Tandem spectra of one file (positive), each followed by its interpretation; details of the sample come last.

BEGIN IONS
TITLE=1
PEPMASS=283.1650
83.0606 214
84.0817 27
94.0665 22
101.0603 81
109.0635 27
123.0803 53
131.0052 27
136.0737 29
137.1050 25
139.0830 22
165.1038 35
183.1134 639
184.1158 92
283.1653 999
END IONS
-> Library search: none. Candidate ion formulas, none certain: C14H23N2O4+ 0.75. If right, neutral C14H22N2O4, [M+H]+. Assuming C14H23N2O4+: main product ions: 183.1134 C9H15N2O2+, 165.1038 C9H13N2O+, 109.0635 C7H9O+, 101.0603 C5H9O2+, 84.0817 C5H10N+, 83.0606 C4H7N2+. Elutes at 63 s.

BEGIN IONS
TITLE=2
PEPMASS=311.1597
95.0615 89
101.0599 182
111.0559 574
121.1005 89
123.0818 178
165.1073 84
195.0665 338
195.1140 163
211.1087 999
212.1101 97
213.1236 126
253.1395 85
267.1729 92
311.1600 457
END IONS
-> Best ion formula, uncertain: C15H23N2O5+. This spectrum alone may not be enough to confirm it. Confidence 0.63. Elutes at 63 s.
Annotated peaks: 95.0615 C5H7N2+ | 101.0599 C5H9O2+ | 111.0559 C5H7N2O+ | 121.1005 C9H13+ (C6H10N2O5 lost) | 195.0665 C10H11O4+ (C5H12N2O lost) | 195.1140 C10H15N2O2+ (C5H8O3 lost) | 211.1087 C10H15N2O3+ (C5H8O2 lost) | 213.1236 C10H17N2O3+ (C5H6O2 lost) | 267.1729 C14H23N2O3+ (CO2 lost) | 311.1600 C15H23N2O5+ (precursor)

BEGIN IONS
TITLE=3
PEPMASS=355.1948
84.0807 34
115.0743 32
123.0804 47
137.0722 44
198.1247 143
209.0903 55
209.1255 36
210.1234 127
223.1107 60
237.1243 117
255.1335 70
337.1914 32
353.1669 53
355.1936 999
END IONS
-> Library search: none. No confident formula. Fragments with one fitting formula: 84.0807 C5H10N+. Elutes at 81 s.

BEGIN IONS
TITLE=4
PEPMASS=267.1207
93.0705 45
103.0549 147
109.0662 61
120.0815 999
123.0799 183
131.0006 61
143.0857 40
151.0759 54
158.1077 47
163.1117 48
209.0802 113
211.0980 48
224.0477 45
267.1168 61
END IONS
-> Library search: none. No confident formula. Fragments with one fitting formula: 120.0815 C8H10N+, 109.0662 C7H9O+, 103.0549 C8H7+. Elutes at 107 s.

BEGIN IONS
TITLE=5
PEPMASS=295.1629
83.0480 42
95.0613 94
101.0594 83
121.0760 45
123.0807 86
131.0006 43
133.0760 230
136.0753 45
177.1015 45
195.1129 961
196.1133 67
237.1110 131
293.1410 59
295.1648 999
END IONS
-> Best ion formula, uncertain: C15H23N2O4+. Confidence 0.61. Elutes at 154 s.
Annotated peaks: 83.0480 C5H7O+ | 95.0613 C5H7N2+ | 101.0594 C5H9O2+ (C10H14N2O2 lost) | 121.0760 C7H9N2+ (C8H14O4 lost) | 133.0760 C8H9N2+ (C7H14O4 lost) | 136.0753 C8H10NO+ (C7H13NO3 lost) | 177.1015 C10H13N2O+ (C5H10O3 lost) | 195.1129 C10H15N2O2+ (C5H8O2 lost) | 237.1110 C13H17O4+ (C2H6N2 lost) | 295.1648 C15H23N2O4+ (precursor)

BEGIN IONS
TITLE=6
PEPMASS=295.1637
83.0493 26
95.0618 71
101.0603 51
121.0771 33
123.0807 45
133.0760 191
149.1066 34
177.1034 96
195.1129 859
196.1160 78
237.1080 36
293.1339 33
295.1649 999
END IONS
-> Best ion formula, uncertain: C15H23N2O4+. Confidence 0.61. Elutes at 155 s.
Annotated peaks: 95.0618 C5H7N2+ | 101.0603 C5H9O2+ (C10H14N2O2 lost) | 133.0760 C8H9N2+ (C7H14O4 lost) | 177.1034 C10H13N2O+ (C5H10O3 lost) | 195.1129 C10H15N2O2+ (C5H8O2 lost) | 295.1649 C15H23N2O4+ (precursor)

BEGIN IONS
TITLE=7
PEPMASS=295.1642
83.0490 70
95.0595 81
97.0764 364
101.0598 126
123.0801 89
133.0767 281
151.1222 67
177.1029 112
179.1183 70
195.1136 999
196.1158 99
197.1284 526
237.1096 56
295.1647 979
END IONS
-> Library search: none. Candidate ion formulas, none certain: C15H23N2O4+ 0.88. If right, neutral C15H22N2O4, [M+H]+. Assuming C15H23N2O4+: assigned ions: 237.1096 C13H17O4+, 197.1284 C10H17N2O2+, 195.1136 C10H15N2O2+, 179.1183 C10H15N2O+, 177.1029 C10H13N2O+, 151.1222 C9H15N2+, 133.0767 C8H9N2+, 101.0598 C5H9O2+, 97.0764 C5H9N2+, 95.0595 C5H7N2+, 83.0490 C5H7O+. Elutes at 165 s.

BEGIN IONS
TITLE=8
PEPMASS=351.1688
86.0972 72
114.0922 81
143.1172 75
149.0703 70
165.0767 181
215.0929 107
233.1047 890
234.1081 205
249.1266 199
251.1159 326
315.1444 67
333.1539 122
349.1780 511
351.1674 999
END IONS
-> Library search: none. No confident formula. Fragments with one fitting formula: 86.0972 C5H12N+. Elutes at 174 s.

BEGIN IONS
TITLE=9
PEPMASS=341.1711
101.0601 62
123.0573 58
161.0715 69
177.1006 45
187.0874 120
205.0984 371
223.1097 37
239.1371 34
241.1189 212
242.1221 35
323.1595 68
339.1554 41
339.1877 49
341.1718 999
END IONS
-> C16H25N2O6+; most likely C16H24N2O6 as [M+H]+. No structure assigned. Confidence 0.88. Elutes at 179 s.
Annotated peaks: 101.0601 C5H9O2+ | 161.0715 C9H9N2O+ (C7H16O5 lost) | 177.1006 C10H13N2O+ (C6H12O5 lost) | 187.0874 C11H11N2O+ (C5H14O5 lost) | 205.0984 C11H13N2O2+ (C5H12O4 lost) | 223.1097 C11H15N2O3+ (C5H10O3 lost) | 239.1371 C12H19N2O3+ (C4H6O3 lost) | 241.1189 C11H17N2O4+ (C5H8O2 lost) | 323.1595 C16H23N2O5+ (H2O lost) | 341.1718 C16H25N2O6+ (precursor)

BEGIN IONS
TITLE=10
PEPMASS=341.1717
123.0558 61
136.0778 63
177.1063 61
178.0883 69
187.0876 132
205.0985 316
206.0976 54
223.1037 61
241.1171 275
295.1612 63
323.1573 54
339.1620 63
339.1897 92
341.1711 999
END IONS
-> C16H25N2O6+; most likely C16H24N2O6 as [M+H]+. No structure assigned. A better scan would help confirm this. Confidence 0.84. Elutes at 180 s.
Annotated peaks: 123.0558 C6H7N2O+ | 187.0876 C11H11N2O+ (C5H14O5 lost) | 205.0985 C11H13N2O2+ (C5H12O4 lost) | 206.0976 C15H12N+ (CH13NO6 lost) | 241.1171 C11H17N2O4+ (C5H8O2 lost) | 323.1573 C16H23N2O5+ (H2O lost) | 341.1711 C16H25N2O6+ (precursor)

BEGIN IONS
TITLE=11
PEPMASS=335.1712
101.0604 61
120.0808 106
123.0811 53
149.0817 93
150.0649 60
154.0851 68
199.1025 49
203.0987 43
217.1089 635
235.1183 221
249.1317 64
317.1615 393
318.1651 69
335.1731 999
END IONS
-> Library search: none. Candidate ion formulas, none certain: C16H23N4O4+ 0.27. Neutral losses: H2O to 317.1615. Elutes at 183 s.

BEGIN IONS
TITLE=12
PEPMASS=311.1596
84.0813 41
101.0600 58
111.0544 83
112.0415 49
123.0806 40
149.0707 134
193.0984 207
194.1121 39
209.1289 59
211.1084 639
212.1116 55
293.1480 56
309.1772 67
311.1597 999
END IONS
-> Best ion formula, uncertain: C15H23N2O5+. Confidence 0.59. Elutes at 183 s.
Annotated peaks: 84.0813 C5H10N+ | 101.0600 C5H9O2+ | 111.0544 C5H7N2O+ | 149.0707 C8H9N2O+ (C7H14O4 lost) | 193.0984 C10H13N2O2+ (C5H10O3 lost) | 209.1289 C11H17N2O2+ (C4H6O3 lost) | 211.1084 C10H15N2O3+ (C5H8O2 lost) | 293.1480 C15H21N2O4+ (H2O lost) | 311.1597 C15H23N2O5+ (precursor)

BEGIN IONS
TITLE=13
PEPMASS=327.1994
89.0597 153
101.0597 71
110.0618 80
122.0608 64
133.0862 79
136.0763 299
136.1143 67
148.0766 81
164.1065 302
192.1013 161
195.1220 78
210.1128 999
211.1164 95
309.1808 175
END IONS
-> Best ion formula, uncertain: C14H31O8+. A better scan would help confirm this. Much of the strong signal is not assigned to this ion. Elutes at 187 s.

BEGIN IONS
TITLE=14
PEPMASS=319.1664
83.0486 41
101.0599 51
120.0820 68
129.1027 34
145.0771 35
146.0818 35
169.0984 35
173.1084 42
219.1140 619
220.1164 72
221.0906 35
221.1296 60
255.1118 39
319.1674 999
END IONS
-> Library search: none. Candidate ion formulas, none certain: C17H23N2O4+ 0.21. Elutes at 192 s.

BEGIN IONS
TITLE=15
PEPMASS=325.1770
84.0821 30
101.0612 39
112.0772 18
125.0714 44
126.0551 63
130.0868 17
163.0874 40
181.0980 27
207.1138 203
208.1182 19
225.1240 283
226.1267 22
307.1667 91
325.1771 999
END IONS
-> Best ion formula, uncertain: C16H25N2O5+. A better scan would help confirm this. Confidence 0.72. Elutes at 193 s.
Annotated peaks: 84.0821 C5H10N+ | 101.0612 C5H9O2+ | 112.0772 C6H10NO+ | 125.0714 C6H9N2O+ | 126.0551 C6H8NO2+ (C10H17NO3 lost) | 130.0868 C6H12NO2+ (C10H13NO3 lost) | 163.0874 C9H11N2O+ (C7H14O4 lost) | 181.0980 C9H13N2O2+ (C7H12O3 lost) | 207.1138 C11H15N2O2+ (C5H10O3 lost) | 225.1240 C11H17N2O3+ (C5H8O2 lost) | 307.1667 C16H23N2O4+ (H2O lost) | 325.1771 C16H25N2O5+ (precursor)

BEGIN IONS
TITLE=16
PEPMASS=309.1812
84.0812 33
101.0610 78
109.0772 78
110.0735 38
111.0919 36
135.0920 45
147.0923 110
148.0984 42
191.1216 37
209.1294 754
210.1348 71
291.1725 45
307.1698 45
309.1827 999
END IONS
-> Best ion formula, uncertain: C16H25N2O4+. Confidence 0.64. Elutes at 198 s.
Annotated peaks: 84.0812 C5H10N+ | 101.0610 C5H9O2+ | 109.0772 C6H9N2+ | 111.0919 C6H11N2+ (C10H14O4 lost) | 135.0920 C8H11N2+ (C8H14O4 lost) | 147.0923 C9H11N2+ (C7H14O4 lost) | 209.1294 C11H17N2O2+ (C5H8O2 lost) | 291.1725 C16H23N2O3+ (H2O lost) | 309.1827 C16H25N2O4+ (precursor)

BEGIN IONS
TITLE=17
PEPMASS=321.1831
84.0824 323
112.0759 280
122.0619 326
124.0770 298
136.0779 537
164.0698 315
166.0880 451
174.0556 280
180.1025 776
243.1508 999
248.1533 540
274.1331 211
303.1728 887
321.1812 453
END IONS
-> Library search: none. Candidate ion formulas, none certain: C14H29N2O4S+ 0.17. Neutral losses: H2O to 303.1728. Fragments with one fitting formula: 124.0770 C7H10NO+, 84.0824 C5H10N+. Elutes at 212 s.

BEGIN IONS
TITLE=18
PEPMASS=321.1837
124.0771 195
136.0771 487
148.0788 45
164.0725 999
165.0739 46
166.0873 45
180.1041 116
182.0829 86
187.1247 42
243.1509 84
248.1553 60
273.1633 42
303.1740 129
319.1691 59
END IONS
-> Best ion formula, uncertain: C17H25N2O4+. This spectrum alone may not be enough to confirm it. Much of the strong signal is not assigned to this ion. Elutes at 220 s.

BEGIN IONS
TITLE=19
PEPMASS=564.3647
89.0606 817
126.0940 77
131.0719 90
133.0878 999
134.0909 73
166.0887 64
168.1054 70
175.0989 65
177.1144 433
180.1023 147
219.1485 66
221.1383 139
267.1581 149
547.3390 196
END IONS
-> Composition C24H54NO13+; not identified further. A better scan would help confirm this. Confidence 0.92. Elutes at 229 s.
Annotated peaks: 89.0606 C4H9O2+ | 131.0719 C6H11O3+ | 180.1023 C10H14NO2+ | 221.1383 C10H21O5+ | 267.1581 C15H23O4+

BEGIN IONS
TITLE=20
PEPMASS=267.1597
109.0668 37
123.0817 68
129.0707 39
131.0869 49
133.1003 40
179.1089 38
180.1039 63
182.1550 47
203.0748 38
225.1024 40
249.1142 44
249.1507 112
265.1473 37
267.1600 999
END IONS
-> Composition C15H23O4+; not identified further. Elutes at 230 s.

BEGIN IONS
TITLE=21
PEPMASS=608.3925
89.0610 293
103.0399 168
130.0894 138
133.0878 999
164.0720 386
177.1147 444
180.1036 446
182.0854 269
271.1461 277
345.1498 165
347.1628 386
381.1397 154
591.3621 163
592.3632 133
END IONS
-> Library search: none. Candidate ion formulas, none certain: C32H54N3O8+ 0.08. Neutral losses: NH3 to 591.3621. Fragments with one fitting formula: 89.0610 C4H9O2+. Elutes at 235 s.

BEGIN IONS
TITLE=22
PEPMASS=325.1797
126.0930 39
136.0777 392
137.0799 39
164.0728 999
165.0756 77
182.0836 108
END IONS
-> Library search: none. Candidate ion formulas, none certain: C13H29N2O5S+ 0.20. Elutes at 236 s.

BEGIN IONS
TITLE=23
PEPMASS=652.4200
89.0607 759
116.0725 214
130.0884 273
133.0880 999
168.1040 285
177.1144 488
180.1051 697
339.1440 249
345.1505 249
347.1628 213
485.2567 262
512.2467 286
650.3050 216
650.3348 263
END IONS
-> Best ion formula, uncertain: C32H62NO12+. This spectrum alone may not be enough to confirm it. Confidence 0.69. Elutes at 240 s.
Annotated peaks: 89.0607 C4H9O2+ | 339.1440 C17H23O7+ | 345.1505 C23H21O3+ | 347.1628 C23H23O3+ | 485.2567 C21H41O12+ (C11H21N lost)

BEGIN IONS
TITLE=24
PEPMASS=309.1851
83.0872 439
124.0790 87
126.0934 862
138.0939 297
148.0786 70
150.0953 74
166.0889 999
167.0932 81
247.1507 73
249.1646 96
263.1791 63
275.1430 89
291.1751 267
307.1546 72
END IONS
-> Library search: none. No confident formula. Neutral losses: H2O to 291.1751. Fragments with one fitting formula: 83.0872 C6H11+. Elutes at 245 s.

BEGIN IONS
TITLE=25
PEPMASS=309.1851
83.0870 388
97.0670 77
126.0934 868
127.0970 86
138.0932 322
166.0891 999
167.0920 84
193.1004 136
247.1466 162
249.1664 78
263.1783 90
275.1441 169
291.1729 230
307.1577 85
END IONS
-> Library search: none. No confident formula. Neutral losses: H2O to 291.1729. Fragments with one fitting formula: 83.0870 C6H11+. Elutes at 246 s.

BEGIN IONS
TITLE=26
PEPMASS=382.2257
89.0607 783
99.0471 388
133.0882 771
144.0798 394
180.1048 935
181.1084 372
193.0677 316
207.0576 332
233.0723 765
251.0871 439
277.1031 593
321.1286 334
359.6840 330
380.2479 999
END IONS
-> Best ion formula, uncertain: C20H32NO6+. A better scan would help confirm this. Much of the strong signal is not assigned to this ion. Elutes at 247 s.

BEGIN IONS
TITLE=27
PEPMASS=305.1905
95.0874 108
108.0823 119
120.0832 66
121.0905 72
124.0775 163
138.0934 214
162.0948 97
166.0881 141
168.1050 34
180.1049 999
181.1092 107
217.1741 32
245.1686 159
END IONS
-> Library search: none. No confident formula. Neutral losses: C2H4O2 to 245.1686. Fragments with one fitting formula: 108.0823 C7H10N+. Elutes at 247 s.

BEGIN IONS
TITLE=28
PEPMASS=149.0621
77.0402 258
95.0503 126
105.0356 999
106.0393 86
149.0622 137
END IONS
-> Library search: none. Candidate ion formulas, none certain: C6H13O2S+ 0.45. Elutes at 250 s.

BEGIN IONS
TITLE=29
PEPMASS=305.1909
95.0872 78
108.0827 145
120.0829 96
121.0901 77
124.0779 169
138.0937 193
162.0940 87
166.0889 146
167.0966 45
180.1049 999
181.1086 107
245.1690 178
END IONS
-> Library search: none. No confident formula. Neutral losses: C2H4O2 to 245.1690. Fragments with one fitting formula: 95.0872 C7H11+. Elutes at 251 s.

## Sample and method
Source: Homo sapiens
Instrument: maXis
Run details: extract: 90% ethanol, resuspended in 50% methanol; material: feces (swab extract); method: C18 RP-UHPLC, positive ESI, Bruker maXis Impact HD
Dataset: feeding study
Tags: human, fecal, swab wash test
MassIVE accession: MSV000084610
